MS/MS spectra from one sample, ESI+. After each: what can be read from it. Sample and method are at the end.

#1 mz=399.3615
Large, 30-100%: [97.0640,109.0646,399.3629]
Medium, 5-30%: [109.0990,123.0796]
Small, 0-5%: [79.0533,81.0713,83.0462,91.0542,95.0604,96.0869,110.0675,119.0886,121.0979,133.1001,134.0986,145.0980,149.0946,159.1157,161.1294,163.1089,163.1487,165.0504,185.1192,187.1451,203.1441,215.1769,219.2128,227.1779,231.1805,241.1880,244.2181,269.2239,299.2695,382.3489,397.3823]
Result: Tentative formulas, best first: C28H47O+ (51% of fragment height). If C28H47O+: assigned ions: 269.2239 C20H29+, 227.1779 C17H23+, 159.1157 C12H15+, 149.0946 C10H13O+, 133.1001 C10H13+, 123.0796 C8H11O+, 109.0646 C7H9O+, 97.0640 C6H9O+, 91.0542 C7H7+, 79.0533 C6H7+. It comes off at 9.1 min.

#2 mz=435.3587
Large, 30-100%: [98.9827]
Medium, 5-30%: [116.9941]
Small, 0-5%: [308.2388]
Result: Likely formula C24H51O4P ([M+H]+, ion C24H52O4P+). Likely class: Organic phosphoric acids and derivatives. This scan alone may not settle the call. It comes off at 9.3 min.
Ranked candidates for C24H51O4P [M+H]+: didodecyl hydrogen phosphate, CCCCCCCCCCCCOP(=O)(O)OCCCCCCCCCCCC, p=0.21; dodecyl dihexyl phosphate, CCCCCCCCCCCCOP(=O)(OCCCCCC)OCCCCCC, p=0.07; Tris(2-ethylhexyl)phosphate, CCCCC(CC)COP(=O)(OCC(CC)CCCC)OCC(CC)CCCC, p=0.03; bis(2-butyloctyl) hydrogen phosphate, CCCCCCC(CCCC)COP(=O)(O)OCC(CCCC)CCCCCC, p=0.03; none of these, p=0.66
Peaks: m/z 98.9827 H4O4P+

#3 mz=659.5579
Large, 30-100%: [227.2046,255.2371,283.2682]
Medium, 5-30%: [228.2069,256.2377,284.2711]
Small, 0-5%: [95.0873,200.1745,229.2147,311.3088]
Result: Tentative composition C40H76NaO5+. Another ion of the same compound would help confirm this. Much of the strong signal is not assigned to this ion. It comes off at 9.4 min.

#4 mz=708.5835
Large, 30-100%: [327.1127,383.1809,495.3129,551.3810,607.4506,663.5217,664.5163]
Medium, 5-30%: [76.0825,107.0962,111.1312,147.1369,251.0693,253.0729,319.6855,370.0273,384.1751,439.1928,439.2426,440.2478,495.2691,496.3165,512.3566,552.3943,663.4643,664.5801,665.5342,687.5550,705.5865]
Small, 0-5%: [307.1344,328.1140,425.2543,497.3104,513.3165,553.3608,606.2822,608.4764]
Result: Neutral losses: C2H7N to 663.5217. Fragments with one fitting formula: 147.1369 C8H19O2+. It comes off at 9.6 min.

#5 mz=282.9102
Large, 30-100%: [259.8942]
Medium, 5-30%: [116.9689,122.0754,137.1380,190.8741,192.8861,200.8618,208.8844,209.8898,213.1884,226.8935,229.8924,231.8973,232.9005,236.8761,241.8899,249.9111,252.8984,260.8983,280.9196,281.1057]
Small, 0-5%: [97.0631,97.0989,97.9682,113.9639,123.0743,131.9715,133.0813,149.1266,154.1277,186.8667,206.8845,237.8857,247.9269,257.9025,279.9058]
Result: Likely inorganic or metal-containing ion. It comes off at 10.1 min.

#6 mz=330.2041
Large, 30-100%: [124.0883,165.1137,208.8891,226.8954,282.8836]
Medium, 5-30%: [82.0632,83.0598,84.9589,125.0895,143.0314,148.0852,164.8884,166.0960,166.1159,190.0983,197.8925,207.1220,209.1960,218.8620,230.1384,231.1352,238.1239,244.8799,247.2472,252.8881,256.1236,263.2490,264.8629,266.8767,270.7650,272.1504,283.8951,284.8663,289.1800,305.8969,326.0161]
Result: Fragments with one fitting formula: 166.0960 C8H12N3O+, 83.0598 C4H7N2+. It comes off at 10.1 min.

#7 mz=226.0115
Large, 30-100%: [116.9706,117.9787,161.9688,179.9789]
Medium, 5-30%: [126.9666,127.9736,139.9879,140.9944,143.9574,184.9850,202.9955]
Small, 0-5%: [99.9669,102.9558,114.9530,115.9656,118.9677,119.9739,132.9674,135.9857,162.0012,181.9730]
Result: Likely inorganic or metal-containing ion. It comes off at 10.2 min.

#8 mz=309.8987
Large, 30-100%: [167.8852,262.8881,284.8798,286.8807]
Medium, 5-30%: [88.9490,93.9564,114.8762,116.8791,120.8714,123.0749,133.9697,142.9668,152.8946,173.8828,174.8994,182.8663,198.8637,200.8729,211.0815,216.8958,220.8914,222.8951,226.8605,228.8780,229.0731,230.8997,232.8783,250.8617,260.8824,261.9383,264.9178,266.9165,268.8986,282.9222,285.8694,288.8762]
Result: Likely inorganic or metal-containing ion. It comes off at 10.2 min.

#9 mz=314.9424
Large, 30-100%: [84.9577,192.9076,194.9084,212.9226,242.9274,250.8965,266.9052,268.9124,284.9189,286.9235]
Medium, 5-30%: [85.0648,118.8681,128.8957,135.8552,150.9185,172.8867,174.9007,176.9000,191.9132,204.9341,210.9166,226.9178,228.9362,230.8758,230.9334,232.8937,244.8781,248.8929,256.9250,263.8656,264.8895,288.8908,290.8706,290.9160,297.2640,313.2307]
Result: Likely inorganic or metal-containing ion. It comes off at 10.2 min.

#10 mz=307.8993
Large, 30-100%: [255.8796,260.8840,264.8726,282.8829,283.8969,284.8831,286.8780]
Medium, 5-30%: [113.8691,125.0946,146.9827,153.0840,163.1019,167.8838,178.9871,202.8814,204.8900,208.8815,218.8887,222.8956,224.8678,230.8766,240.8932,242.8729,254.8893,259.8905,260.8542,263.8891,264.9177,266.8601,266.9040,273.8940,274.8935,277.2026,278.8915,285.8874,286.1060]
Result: Likely inorganic or metal-containing ion. It comes off at 10.2 min.

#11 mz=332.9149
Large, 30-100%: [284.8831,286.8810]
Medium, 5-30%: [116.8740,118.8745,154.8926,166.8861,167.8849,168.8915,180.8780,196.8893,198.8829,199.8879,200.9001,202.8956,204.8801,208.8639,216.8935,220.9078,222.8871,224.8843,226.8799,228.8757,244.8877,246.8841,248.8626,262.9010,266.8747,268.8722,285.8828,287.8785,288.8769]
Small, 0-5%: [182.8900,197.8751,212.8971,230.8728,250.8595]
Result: Likely inorganic or metal-containing ion. It comes off at 10.2 min.

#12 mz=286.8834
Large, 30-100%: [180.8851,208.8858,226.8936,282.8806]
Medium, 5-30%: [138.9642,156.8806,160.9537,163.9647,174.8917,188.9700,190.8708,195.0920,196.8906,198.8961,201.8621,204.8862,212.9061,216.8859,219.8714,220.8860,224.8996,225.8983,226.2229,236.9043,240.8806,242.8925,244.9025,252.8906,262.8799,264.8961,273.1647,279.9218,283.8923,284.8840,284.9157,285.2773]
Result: Likely inorganic or metal-containing ion. It comes off at 10.2 min.

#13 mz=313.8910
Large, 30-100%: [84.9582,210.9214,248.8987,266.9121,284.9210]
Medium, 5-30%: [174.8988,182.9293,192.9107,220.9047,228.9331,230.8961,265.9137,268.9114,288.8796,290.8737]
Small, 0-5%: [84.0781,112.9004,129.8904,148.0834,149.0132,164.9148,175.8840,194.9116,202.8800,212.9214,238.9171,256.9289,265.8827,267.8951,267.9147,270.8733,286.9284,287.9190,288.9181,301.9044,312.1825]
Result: Likely inorganic or metal-containing ion. It comes off at 10.2 min.

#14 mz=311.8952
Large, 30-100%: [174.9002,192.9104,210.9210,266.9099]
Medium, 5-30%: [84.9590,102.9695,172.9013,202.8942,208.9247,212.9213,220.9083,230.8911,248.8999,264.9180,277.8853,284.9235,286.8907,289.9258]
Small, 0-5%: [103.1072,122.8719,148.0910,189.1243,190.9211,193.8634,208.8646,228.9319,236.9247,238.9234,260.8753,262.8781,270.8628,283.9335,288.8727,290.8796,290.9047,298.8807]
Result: Likely inorganic or metal-containing ion. It comes off at 10.2 min.

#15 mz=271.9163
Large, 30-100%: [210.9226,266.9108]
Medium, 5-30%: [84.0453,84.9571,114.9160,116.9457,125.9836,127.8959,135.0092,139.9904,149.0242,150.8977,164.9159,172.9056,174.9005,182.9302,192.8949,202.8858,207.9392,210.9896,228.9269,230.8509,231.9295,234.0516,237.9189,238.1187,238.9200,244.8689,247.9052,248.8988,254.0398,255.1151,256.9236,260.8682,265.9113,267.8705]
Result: Likely inorganic or metal-containing ion. It comes off at 10.3 min.

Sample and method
Sample origin: Homo sapiens
Acquired on: maXis
Study design: Fecal samples from American Gut Project participants, a subset chosen for high or low plant consumption.
Preparation in this study: Fecal samples extracted with ethanol; C18 reversed-phase UPLC on a Bruker maXis Impact, positive-mode LC-MS/MS.
Extract: ethanol
Method: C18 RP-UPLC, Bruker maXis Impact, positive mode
Material: feces
Project: AGP high/low plant consumption subset
